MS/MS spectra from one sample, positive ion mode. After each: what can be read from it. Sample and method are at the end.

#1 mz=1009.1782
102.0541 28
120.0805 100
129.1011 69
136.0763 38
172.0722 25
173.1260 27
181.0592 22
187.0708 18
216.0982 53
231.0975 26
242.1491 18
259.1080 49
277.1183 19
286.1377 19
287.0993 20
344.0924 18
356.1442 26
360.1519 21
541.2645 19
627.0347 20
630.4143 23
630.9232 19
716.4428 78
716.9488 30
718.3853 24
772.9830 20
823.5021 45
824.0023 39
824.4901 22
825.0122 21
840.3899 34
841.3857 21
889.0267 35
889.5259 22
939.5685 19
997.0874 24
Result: Small ions: 136.0763 C8H10NO+, 120.0805 C8H10N+, 102.0541 C4H8NO2+. No formula scored well. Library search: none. RT = 7.0 min

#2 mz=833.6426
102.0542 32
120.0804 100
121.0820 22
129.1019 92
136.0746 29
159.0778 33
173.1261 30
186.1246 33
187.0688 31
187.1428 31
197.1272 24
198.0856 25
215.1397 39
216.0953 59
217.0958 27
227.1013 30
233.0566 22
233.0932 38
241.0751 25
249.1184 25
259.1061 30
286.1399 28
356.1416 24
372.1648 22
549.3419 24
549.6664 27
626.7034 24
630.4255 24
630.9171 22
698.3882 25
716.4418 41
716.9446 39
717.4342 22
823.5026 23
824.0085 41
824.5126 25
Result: Small ions: 120.0804 C8H10N+, 102.0542 C4H8NO2+. No formula scored well. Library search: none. RT = 7.0 min

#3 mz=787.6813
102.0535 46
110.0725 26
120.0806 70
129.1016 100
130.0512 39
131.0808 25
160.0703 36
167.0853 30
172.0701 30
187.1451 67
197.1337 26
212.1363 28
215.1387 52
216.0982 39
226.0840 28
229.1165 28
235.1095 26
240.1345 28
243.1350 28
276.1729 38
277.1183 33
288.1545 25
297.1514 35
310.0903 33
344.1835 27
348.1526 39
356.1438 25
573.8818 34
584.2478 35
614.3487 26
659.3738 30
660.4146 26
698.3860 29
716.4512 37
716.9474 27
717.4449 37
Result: Small ions: 172.0701 C6H10N3O3+, 120.0806 C8H10N+, 102.0535 C4H8NO2+. No formula scored well. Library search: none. RT = 7.2 min

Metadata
Source: Homo sapiens
MS platform: maXis
Method: aqueous extract, maXis
Material: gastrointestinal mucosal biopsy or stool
Project: Human dataset
